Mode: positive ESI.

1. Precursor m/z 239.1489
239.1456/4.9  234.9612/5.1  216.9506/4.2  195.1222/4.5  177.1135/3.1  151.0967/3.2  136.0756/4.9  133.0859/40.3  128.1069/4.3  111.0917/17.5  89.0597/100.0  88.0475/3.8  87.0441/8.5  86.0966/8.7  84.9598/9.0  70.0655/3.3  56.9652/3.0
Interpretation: Likely pentaethylene glycol, OCCOCCOCCOCCOCCO (C10H22O6, [M+H]+). Observed at 113 s.
Chance of each structure for C10H22O6 [M+H]+: pentaethylene glycol, OCCOCCOCCOCCOCCO 0.82; not listed 0.18
Peak assignments: 87.0441 = C4H7O2+; 89.0597 = C4H9O2+; 195.1222 = C8H19O5+ (loss of C2H4O)

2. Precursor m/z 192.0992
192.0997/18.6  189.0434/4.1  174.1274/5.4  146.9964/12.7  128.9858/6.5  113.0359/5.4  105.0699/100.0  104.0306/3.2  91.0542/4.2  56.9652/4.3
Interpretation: Tentative composition C9H15NNaO2+. This ion alone may not settle the call. Observed at 103 s.
Peak assignments: 91.0542 = C7H7+; 105.0699 = C8H9+ (loss of CH6NNaO2); 192.0997 = precursor

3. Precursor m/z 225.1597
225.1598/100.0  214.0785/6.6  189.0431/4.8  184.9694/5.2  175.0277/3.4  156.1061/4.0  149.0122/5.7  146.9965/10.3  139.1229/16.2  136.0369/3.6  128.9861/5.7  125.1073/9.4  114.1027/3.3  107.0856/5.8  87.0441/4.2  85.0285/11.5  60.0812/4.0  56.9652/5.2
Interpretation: Tentative composition C12H21N2O2+. Observed at 104 s.

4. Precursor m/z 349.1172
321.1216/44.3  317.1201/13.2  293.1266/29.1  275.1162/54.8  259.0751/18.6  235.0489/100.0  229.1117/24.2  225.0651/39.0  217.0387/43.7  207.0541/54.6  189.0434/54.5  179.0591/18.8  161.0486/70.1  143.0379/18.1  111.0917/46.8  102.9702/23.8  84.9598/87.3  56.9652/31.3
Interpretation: Reads as calcium adduct ion (CaC13H25O8+). Observed at 104 s.

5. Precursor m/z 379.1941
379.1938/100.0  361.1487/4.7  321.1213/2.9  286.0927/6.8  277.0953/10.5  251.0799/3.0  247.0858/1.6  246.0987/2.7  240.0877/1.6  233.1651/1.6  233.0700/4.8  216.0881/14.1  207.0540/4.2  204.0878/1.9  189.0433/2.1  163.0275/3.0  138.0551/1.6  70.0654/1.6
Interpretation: Fragments with one fitting formula: 138.0551 C7H8NO2+, 70.0654 C4H8N+. No confident formula. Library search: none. Observed at 113 s.

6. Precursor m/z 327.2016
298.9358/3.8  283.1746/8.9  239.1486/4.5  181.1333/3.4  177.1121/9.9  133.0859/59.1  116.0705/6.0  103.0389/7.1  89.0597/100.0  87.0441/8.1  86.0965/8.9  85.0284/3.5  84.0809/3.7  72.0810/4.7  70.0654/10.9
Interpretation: Fragments with one fitting formula: 116.0705 C5H10NO2+, 103.0389 C4H7O3+, 89.0597 C4H9O2+, 87.0441 C4H7O2+, 86.0965 C5H12N+, 70.0654 C4H8N+. Possible markers: 89.0597 (polyethylene glycol unit). No confident formula. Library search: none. Observed at 113 s.

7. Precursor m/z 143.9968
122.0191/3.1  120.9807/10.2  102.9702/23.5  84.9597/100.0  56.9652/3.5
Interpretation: Likely inorganic or metal-containing ion. Observed at 112 s.

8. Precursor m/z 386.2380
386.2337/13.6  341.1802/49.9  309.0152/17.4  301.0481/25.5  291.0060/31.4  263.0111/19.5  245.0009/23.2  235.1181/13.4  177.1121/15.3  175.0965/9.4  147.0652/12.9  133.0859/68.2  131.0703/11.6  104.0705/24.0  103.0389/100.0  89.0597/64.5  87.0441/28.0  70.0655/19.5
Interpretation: Tentative composition C16H36NO9+. Observed at 98 s.
Peak assignments: 87.0441 = C4H7O2+; 89.0597 = C4H9O2+; 103.0389 = C4H7O3+; 131.0703 = C6H11O3+; 147.0652 = C6H11O4+; 175.0965 = C8H15O4+; 177.1121 = C8H17O4+; 341.1802 = C14H29O9+ (loss of C2H7N)

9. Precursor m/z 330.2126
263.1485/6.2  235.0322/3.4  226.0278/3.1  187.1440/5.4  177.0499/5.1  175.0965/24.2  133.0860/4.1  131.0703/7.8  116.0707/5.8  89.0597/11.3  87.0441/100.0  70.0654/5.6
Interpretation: Tentative composition C13H32NO8+. This ion alone may not settle the call. Observed at 111 s.
Peak assignments: 70.0654 = C4H8N+; 87.0441 = C4H7O2+; 89.0597 = C4H9O2+; 116.0707 = C5H10NO2+; 131.0703 = C6H11O3+; 175.0965 = C8H15O4+; 263.1485 = C12H23O6+ (loss of CH9NO2)

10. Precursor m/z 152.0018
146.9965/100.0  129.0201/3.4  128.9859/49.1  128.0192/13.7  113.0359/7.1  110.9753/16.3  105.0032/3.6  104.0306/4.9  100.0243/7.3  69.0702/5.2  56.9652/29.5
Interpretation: Likely metal adduct ion. Observed at 106 s.

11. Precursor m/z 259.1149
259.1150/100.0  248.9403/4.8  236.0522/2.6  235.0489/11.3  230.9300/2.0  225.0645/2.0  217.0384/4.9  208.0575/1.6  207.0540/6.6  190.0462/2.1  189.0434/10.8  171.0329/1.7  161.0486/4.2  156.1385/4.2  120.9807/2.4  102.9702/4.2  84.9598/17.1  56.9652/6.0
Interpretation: Tentative composition C10H20NaO6+. This ion alone may not settle the call. Observed at 106 s.

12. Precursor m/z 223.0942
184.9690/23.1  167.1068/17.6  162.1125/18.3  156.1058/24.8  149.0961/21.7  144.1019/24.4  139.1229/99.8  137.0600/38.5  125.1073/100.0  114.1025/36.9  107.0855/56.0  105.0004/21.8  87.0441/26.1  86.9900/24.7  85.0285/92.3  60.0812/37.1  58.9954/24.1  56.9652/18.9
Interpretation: Ion formula C10H16NaO4+; adduct and structure open. This ion alone may not settle the call. Much of the strong signal is not assigned to this ion. Observed at 114 s.

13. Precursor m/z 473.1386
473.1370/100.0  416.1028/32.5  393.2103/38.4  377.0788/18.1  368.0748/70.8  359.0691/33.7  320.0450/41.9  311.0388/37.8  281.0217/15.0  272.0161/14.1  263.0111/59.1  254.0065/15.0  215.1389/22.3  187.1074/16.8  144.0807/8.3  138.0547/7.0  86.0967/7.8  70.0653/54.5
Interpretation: Fragments with one fitting formula: 144.0807 C10H10N+, 86.0967 C5H12N+, 70.0653 C4H8N+. Possible markers: 70.0653 (proline immonium). No confident formula. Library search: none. Observed at 100 s.

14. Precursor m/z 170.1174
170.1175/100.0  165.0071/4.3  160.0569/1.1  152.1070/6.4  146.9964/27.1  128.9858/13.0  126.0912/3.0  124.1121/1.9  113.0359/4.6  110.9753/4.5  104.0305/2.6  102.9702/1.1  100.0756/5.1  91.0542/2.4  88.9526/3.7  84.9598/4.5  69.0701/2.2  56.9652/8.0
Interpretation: Ion formula C9H16NO2+; adduct and structure open. This scan alone may not settle the call. Observed at 97 s.

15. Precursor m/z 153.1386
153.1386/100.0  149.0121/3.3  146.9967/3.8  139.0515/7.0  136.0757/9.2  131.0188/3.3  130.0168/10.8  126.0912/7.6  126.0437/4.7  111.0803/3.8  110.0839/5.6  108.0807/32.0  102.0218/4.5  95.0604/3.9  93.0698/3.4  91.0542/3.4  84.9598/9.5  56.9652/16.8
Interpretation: Ion formula C9H17N2+; adduct and structure open. Observed at 113 s.

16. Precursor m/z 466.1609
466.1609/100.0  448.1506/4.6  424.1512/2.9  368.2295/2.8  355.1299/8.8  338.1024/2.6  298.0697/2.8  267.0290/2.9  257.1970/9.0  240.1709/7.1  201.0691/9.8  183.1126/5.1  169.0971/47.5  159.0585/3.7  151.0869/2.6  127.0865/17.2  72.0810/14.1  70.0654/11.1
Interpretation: Ranked ion formulas (unconfirmed): C24H24N3O7+ (score 0.75, explains 84%); C25H28N3O2S2+ (score 0.12, explains 91%). The first would be C24H23N3O7 as [M+H]+. If C24H24N3O7+: fragment formulas: 448.1506 C24H22N3O6+, 424.1512 C22H22N3O6+, 355.1299 C19H19N2O5+, 338.1024 C19H16NO5+, 298.0697 C16H12NO5+, 201.0691 C16H9+, 183.1126 C9H15N2O2+, 169.0971 C8H13N2O2+, 151.0869 C8H11N2O+, 127.0865 C6H11N2O+, 72.0810 C4H10N+, 70.0654 C4H8N+. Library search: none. Observed at 109 s.

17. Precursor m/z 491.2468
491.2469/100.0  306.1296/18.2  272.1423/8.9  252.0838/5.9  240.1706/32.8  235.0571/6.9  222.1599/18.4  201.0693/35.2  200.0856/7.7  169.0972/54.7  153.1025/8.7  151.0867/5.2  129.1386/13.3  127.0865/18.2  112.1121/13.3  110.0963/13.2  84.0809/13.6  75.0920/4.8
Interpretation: Fragments with one fitting formula: 169.0972 C8H13N2O2+, 153.1025 C8H13N2O+, 151.0867 C8H11N2O+, 129.1386 C7H17N2+, 127.0865 C6H11N2O+, 112.1121 C7H14N+, 110.0963 C7H12N+, 84.0809 C5H10N+, 75.0920 C3H11N2+. Possible markers: 84.0809 (lysine or pipecolate immonium). Ranked ion formulas (unconfirmed): C28H35N4O2S+ (score 0.13, explains 94%); C20H31N10O5+ (score 0.10, explains 97%). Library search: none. Observed at 108 s.

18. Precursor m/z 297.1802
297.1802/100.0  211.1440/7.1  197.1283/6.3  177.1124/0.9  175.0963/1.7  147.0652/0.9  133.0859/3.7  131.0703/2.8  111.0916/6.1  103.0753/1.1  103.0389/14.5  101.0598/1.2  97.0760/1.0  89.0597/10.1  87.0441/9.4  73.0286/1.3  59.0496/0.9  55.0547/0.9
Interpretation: Tentative composition C15H25N2O4+. This ion alone may not settle the call. Observed at 108 s.
Peak assignments: 55.0547 = C4H7+; 59.0496 = C3H7O+; 73.0286 = C3H5O2+; 87.0441 = C4H7O2+; 97.0760 = C5H9N2+; 101.0598 = C5H9O2+; 103.0389 = C4H7O3+; 103.0753 = C5H11O2+; 111.0916 = C6H11N2+; 131.0703 = C6H11O3+; 147.0652 = C6H11O4+; 175.0963 = C8H15O4+; 197.1283 = C10H17N2O2+; 211.1440 = C11H19N2O2+ (loss of C4H6O2); 297.1802 = precursor

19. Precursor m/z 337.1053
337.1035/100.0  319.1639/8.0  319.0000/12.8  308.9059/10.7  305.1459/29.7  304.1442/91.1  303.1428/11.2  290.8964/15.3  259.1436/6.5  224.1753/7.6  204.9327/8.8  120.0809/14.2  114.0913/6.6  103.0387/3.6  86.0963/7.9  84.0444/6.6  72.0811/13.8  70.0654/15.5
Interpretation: Fragments with one fitting formula: 120.0809 C8H10N+, 114.0913 C6H12NO+, 86.0963 C5H12N+, 84.0444 C4H6NO+, 72.0811 C4H10N+, 70.0654 C4H8N+. Possible markers: 120.0809 (phenylalanine immonium), 70.0654 (proline immonium). No confident formula. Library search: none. Observed at 110 s.

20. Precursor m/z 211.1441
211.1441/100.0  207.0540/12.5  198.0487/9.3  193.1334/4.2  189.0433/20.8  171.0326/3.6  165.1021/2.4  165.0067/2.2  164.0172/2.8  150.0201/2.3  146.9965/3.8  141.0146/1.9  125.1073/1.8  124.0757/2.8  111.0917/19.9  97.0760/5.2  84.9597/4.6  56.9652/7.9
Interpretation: Ion formula C11H19N2O2+; adduct and structure open. Observed at 112 s.

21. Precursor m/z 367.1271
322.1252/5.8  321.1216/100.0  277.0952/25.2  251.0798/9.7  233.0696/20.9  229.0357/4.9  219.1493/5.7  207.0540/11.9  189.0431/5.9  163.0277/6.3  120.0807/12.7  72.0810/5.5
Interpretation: Neutral losses: CH2O2 to 321.1216. Fragments with one fitting formula: 120.0807 C8H10N+, 72.0810 C4H10N+. No confident formula. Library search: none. Observed at 102 s.

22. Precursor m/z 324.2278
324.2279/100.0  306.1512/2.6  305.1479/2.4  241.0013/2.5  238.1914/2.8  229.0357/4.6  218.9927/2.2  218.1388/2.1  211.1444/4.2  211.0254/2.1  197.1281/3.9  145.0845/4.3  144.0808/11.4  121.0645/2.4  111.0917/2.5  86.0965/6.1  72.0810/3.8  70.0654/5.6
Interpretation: Tentative composition C17H30N3O3+. This scan alone may not settle the call. Observed at 111 s.
Peak assignments: 70.0654 = C4H8N+; 72.0810 = C4H10N+; 86.0965 = C5H12N+; 111.0917 = C6H11N2+; 121.0645 = C8H9O+; 144.0808 = C10H10N+; 197.1281 = C10H17N2O2+; 211.1444 = C11H19N2O2+; 238.1914 = C13H24N3O+ (loss of C4H6O2); 324.2279 = precursor

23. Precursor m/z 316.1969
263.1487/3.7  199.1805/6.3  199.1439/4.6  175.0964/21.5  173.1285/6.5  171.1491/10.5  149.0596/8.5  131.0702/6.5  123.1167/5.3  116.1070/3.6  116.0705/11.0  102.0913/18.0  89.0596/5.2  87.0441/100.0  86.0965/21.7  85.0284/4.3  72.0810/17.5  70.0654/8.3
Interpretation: Tentative composition C13H26N5O4+. This spectrum alone may not be enough to confirm it. Observed at 110 s.
Peak assignments: 70.0654 = C4H8N+; 72.0810 = C4H10N+; 85.0284 = C4H5O2+; 86.0965 = C5H12N+; 87.0441 = C4H7O2+; 89.0596 = C4H9O2+; 102.0913 = C5H12NO+; 116.0705 = C5H10NO2+; 123.1167 = C9H15+; 131.0702 = C6H11O3+; 149.0596 = C9H9O2+; 171.1491 = C9H19N2O+; 173.1285 = C8H17N2O2+; 175.0964 = C8H15O4+; 199.1439 = C10H19N2O2+; 199.1805 = C11H23N2O+

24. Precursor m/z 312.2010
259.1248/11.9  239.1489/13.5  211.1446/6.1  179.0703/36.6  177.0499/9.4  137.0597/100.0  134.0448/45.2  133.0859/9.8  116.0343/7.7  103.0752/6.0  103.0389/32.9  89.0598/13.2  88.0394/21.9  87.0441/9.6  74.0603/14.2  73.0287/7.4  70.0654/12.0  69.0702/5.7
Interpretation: Ion formula C13H30NO7+; adduct and structure open. This scan alone may not settle the call. Observed at 110 s.
Peak assignments: 69.0702 = C5H9+; 73.0287 = C3H5O2+; 87.0441 = C4H7O2+; 89.0598 = C4H9O2+; 103.0389 = C4H7O3+; 103.0752 = C5H11O2+; 137.0597 = C8H9O2+; 239.1489 = C10H23O6+ (loss of C3H7NO)

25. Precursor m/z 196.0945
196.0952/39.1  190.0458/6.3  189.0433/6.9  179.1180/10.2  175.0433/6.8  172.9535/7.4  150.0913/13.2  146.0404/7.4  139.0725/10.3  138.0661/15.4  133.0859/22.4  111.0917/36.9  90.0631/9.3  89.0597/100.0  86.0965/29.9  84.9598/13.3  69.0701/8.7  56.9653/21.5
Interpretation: Tentative composition C8H15NNaO3+. Observed at 105 s.
Chance of each structure for C8H15NO3 [M+Na]+: N-acetyl-l-leucine, CC(=O)NC(CC(C)C)C(=O)O 0.35; N-Acetyl-allo-isoleucine, CCC(C)C(NC(C)=O)C(=O)O 0.15; not listed 0.50
Peak assignments: 69.0701 = C5H9+; 86.0965 = C5H12N+; 89.0597 = C4H9O2+; 139.0725 = C6H12NaO2+ (loss of C2H3NO); 196.0952 = precursor

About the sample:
Species: Homo sapiens
Instrument: Q Exactive
Study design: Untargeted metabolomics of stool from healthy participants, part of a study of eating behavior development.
Method: C18 RP-UHPLC, Q Exactive, positive mode
Extract: ethanol-water (9:1)
Clinical group: healthy
Material: stool
Data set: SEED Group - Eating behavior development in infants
